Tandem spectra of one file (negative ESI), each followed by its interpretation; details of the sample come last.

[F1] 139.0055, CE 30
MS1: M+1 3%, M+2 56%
96.959:100[HO4S- loss of C3H6] 139.006:32[C3H7O4S- (precursor)]
-> Ion C3H7O4S-, likely [M-H]- of C3H8O4S; structure open. (p = 0.99). Eluted at 752 s.
Chance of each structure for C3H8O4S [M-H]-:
  propan-2-yl hydrogen sulfate, CC(C)OS(=O)(=O)O (26%)
  propyl hydrogen sulfate, CCCOS(=O)(=O)O (19%)
  not listed (55%)

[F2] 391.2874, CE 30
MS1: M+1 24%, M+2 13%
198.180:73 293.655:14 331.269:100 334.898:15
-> Ion formula probably C21H43O4S-. A better scan would help confirm this. Much of the strong signal is not assigned to this ion. Eluted at 752 s.

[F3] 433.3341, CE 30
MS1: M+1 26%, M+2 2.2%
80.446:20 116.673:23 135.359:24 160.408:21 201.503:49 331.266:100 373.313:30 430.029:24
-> Ion formula probably C27H45O4-. A better scan would help confirm this. Much of the strong signal is not assigned to this ion. Eluted at 753 s.

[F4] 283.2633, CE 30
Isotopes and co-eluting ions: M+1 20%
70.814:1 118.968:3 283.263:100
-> Ion formula C18H35O2-; adduct and structure open. A better scan would help confirm this. Eluted at 754 s.

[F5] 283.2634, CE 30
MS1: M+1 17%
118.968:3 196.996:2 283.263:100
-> Ion formula C18H35O2-; adduct and structure open. A better scan would help confirm this. Eluted at 757 s.

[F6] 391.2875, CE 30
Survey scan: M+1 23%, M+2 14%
153.470:22 178.134:20[C12H18O-•] 201.500:33 331.267:100[C19H39O2S- loss of C2H4O2]
-> Ion formula probably C21H43O4S-. A better scan would help confirm this. (p = 0.70). Eluted at 759 s.

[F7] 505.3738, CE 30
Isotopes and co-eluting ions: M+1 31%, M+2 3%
120.585:7 161.345:6 199.442:8 199.461:15 208.685:6 331.267:30 445.352:100[C25H49O6- loss of C2H4O2] 501.555:7
-> Ion formula probably C27H53O8-. (p = 0.84). Eluted at 760 s.

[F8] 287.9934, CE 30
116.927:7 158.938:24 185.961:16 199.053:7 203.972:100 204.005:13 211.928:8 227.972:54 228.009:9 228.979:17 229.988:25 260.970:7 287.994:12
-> Likely inorganic or metal-containing ion. (p = 0.80) The spectrum may be mixed. Eluted at 760 s.

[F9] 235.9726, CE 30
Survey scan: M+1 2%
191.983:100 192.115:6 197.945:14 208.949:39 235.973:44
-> Likely inorganic or metal-containing ion. (p = 0.80). Eluted at 761 s.

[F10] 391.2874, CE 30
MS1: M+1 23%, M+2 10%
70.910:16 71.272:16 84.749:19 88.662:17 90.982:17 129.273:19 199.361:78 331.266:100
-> Ion formula probably C21H43O4S-. A better scan would help confirm this. Much of the strong signal is not assigned to this ion. Eluted at 761 s.

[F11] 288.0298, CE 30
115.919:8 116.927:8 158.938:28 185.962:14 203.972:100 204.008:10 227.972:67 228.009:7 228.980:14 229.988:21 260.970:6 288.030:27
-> Likely inorganic or metal-containing ion. (p = 0.80) The spectrum may be mixed. Eluted at 761 s.

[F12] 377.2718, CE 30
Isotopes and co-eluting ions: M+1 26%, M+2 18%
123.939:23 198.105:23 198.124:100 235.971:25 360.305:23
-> Formula candidates: C20H41O4S- (50% of fragment height). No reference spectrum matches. Eluted at 762 s.

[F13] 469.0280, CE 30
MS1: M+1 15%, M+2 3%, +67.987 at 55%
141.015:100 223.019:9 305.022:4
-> Likely salt cluster ion: C12H18O12Na5-. (p = 0.52). Eluted at 762 s.

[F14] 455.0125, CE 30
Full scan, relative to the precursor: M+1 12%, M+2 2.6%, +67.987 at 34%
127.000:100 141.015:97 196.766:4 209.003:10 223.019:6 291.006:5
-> Likely magnesium adduct ion: MgC16H15O12S-. (p = 0.65). Eluted at 762 s.

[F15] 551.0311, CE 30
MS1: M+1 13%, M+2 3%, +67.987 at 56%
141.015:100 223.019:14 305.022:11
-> Likely salt cluster ion: C14H21O14Na6-. (p = 0.94). Eluted at 762 s.

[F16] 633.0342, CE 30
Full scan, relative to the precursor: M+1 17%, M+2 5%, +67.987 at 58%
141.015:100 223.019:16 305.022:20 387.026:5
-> Likely salt cluster ion: C16H24O16Na7-. (p = 0.73). Eluted at 763 s.

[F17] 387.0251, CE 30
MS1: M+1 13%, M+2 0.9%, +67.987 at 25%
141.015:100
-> Likely salt cluster ion: C10H15O10Na4-. (p = 0.79). Eluted at 763 s.

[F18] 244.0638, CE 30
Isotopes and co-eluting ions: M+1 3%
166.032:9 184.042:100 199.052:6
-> Neutral losses: C2H4O2 to 184.042. Formula candidates: C10H14NO4S- (65% of fragment height). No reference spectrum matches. Eluted at 764 s.

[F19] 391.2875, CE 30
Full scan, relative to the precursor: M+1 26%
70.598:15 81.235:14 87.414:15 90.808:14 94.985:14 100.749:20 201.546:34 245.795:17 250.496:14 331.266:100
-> Ion formula probably C21H43O4S-. A better scan would help confirm this. Much of the strong signal is not assigned to this ion. Eluted at 764 s.

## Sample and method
Source: Homo sapiens
Mass spectrometer: Thermo Q Exactive Plus Orbitrap
Material: jejunum lumen supernatant
Method: CSH, negative mode
Time: time point 8
Sample metadata: factor: Time point 8
Data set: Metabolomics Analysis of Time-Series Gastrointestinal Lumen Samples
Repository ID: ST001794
